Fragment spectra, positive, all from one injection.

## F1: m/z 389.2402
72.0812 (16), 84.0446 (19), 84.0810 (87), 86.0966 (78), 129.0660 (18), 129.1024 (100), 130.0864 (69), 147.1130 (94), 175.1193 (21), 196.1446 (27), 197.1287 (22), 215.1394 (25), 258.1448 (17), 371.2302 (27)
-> [M+H]+ of C17H32N4O6; a weak lead is glutamylleucyllysine, CC(C)CC(NC(=O)C(N)CCC(=O)O)C(=O)NC(CCCCN)C(=O)O or something close to it. Class: Polypeptides. Estimated probability 0.52. Eluted at 18 s.
Peak formulas, by exact mass: 371.2302 C17H31N4O5+ | 258.1448 C11H20N3O4+ | 215.1394 C10H19N2O3+ | 197.1287 C10H17N2O2+ | 196.1446 C10H18N3O+ | 175.1193 C6H15N4O2+ | 147.1130 C6H15N2O2+ | 130.0864 C6H12NO2+ | 129.1024 C6H13N2O+ | 129.0660 C5H9N2O2+ | 86.0966 C5H12N+ | 84.0810 C5H10N+ | 84.0446 C4H6NO+ | 72.0812 C4H10N+
Structure candidates for C17H32N4O6 [M+H]+, most likely first: glutamylleucyllysine, CC(C)CC(NC(=O)C(N)CCC(=O)O)C(=O)NC(CCCCN)C(=O)O, p=21% | leucylglutamyllysine, CC(C)CC(N)C(=O)NC(CCC(=O)O)C(=O)NC(CCCCN)C(=O)O, p=9% | glutamylisoleucyllysine, CCC(C)C(NC(=O)C(N)CCC(=O)O)C(=O)NC(CCCCN)C(=O)O, p=6% | IEK, CCC(C)C(N)C(=O)NC(CCC(=O)O)C(=O)NC(CCCCN)C(=O)O, p=4% | none of these, p=60%

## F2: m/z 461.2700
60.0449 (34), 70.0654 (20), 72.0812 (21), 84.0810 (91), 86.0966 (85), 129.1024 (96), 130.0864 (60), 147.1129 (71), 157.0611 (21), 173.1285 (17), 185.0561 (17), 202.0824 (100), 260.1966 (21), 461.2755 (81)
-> By mass alone: 173.1285 C8H17N2O2+, 157.0611 C6H9N2O3+, 147.1129 C6H15N2O2+, 130.0864 C6H12NO2+, 129.1024 C6H13N2O+, 86.0966 C5H12N+, 84.0810 C5H10N+, 72.0812 C4H10N+, 70.0654 C4H8N+, 60.0449 C2H6NO+. Possible markers: 86.0966 (leucine or isoleucine immonium), 84.0810 (lysine or pipecolate immonium), 70.0654 (proline immonium). No formula scored well. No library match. Eluted at 18 s.

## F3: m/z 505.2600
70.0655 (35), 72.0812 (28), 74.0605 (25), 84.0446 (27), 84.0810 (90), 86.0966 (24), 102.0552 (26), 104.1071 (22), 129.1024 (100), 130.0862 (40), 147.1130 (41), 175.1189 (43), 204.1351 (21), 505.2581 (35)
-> By mass alone: 147.1130 C6H15N2O2+, 130.0862 C6H12NO2+, 129.1024 C6H13N2O+, 104.1071 C5H14NO+, 102.0552 C4H8NO2+, 86.0966 C5H12N+, 84.0810 C5H10N+, 84.0446 C4H6NO+, 74.0605 C3H8NO+, 72.0812 C4H10N+, 70.0655 C4H8N+. Possible markers: 104.1071 (choline), 86.0966 (leucine or isoleucine immonium), 84.0810 (lysine or pipecolate immonium). No formula scored well. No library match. Eluted at 19 s.

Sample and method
Organism: Mus musculus
MS platform: Q Exactive
Study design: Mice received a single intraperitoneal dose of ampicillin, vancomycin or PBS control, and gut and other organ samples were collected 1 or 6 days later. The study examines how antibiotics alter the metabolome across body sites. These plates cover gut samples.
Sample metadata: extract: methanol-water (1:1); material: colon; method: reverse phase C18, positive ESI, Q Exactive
Project: ABX 3D Mouse Plates 1-16
